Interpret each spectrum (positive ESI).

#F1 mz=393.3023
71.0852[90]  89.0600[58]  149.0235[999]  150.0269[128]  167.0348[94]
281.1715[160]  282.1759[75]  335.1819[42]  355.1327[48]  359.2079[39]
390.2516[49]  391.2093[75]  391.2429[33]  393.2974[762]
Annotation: Best ion formula, uncertain: C22H42NaO4+. A better scan would help confirm this. It comes off at 3184 s.

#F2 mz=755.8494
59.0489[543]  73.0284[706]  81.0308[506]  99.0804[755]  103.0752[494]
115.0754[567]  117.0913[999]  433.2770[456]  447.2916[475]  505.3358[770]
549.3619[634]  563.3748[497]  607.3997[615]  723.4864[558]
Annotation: Fragments with one fitting formula: 117.0913 C6H13O2+, 115.0754 C6H11O2+, 103.0752 C5H11O2+, 99.0804 C6H11O+, 73.0284 C3H5O2+, 59.0489 C3H7O+. It comes off at 3206 s.

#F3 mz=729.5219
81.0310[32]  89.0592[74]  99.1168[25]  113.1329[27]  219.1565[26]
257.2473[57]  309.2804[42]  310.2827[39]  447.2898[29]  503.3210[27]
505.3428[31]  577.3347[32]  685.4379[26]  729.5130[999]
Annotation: Fragments with one fitting formula: 113.1329 C8H17+, 99.1168 C7H15+, 89.0592 C4H9O2+. Possible markers: 89.0592 (polyethylene glycol unit). It comes off at 3218 s.

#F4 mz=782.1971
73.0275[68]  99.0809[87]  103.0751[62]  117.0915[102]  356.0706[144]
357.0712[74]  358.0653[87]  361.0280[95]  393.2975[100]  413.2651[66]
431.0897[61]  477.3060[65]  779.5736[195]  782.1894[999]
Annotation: Fragments with one fitting formula: 117.0915 C6H13O2+, 103.0751 C5H11O2+, 99.0809 C6H11O+. It comes off at 3211 s.

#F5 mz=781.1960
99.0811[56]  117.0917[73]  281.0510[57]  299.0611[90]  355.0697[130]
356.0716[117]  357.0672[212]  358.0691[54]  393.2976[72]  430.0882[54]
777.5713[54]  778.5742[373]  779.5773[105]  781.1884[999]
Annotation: Fragments with one fitting formula: 117.0917 C6H13O2+, 99.0811 C6H11O+. It comes off at 3211 s.

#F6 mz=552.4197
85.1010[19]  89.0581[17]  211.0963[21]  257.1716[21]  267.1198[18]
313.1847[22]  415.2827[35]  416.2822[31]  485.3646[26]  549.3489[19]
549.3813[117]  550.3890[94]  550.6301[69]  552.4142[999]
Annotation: Fragments with one fitting formula: 85.1010 C6H13+. It comes off at 3214 s.

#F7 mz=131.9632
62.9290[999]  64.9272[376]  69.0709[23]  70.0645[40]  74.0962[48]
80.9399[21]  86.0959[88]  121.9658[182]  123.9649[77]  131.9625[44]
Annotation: Reads as inorganic or metal-containing ion. (p = 0.80). It comes off at 3199 s.

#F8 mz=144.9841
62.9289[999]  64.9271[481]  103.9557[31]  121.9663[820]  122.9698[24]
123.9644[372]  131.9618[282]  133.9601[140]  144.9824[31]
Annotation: Reads as inorganic or metal-containing ion. (p = 0.80). It comes off at 3204 s.

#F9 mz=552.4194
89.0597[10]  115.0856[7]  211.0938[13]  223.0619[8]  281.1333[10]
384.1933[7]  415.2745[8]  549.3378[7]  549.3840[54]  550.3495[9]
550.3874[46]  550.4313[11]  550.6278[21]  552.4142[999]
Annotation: Fragments with one fitting formula: 89.0597 C4H9O2+. Possible markers: 89.0597 (polyethylene glycol unit). It comes off at 3216 s.

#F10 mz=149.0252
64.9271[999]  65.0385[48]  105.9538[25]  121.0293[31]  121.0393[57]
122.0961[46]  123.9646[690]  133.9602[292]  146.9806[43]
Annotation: The ion is C8H5O3+. Some main peaks are unassigned, so the spectrum may be mixed. It comes off at 3193 s.

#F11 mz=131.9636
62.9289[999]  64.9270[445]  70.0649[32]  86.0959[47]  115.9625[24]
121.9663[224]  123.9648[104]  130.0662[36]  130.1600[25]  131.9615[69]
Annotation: Reads as inorganic or metal-containing ion. (p = 0.80). It comes off at 3202 s.

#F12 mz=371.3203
69.0698[100](C5H9+)  71.0849[80](C5H11+)  83.0491[78](C5H7O+)  101.0595[736](C5H9O2+)  111.0446[735](C6H7O2+)
116.0518[76]  129.0542[744](C6H9O3+)  147.0633[124]  257.0761[63]  283.2641[231](C18H35O2+)
327.1845[89]  368.4263[827]  369.3002[332]  369.4294[999]
Annotation: The ion is C22H43O4+. Class: Fatty Acyls. (p = 1.00). It comes off at 3194 s.

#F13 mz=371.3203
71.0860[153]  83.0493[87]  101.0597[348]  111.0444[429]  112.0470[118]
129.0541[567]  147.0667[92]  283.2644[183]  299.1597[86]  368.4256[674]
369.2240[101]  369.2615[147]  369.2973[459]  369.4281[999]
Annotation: The ion is C22H43O4+. It comes off at 3195 s.

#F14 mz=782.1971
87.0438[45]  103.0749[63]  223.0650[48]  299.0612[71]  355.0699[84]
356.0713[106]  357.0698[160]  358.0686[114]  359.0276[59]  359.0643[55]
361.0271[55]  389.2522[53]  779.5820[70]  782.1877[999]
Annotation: Fragments with one fitting formula: 87.0438 C4H7O2+. It comes off at 3215 s.

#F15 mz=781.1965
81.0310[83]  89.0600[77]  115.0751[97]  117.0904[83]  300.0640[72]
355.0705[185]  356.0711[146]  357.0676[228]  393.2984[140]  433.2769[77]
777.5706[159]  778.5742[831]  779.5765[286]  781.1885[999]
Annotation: Fragments with one fitting formula: 89.0600 C4H9O2+. It comes off at 3209 s.

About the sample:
MS platform: maXis
Preparation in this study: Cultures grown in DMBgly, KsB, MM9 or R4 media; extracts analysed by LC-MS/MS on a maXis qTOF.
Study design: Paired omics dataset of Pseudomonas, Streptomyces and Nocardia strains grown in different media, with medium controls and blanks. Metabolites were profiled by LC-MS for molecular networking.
Medium: MM9
Run type: medium control
Study: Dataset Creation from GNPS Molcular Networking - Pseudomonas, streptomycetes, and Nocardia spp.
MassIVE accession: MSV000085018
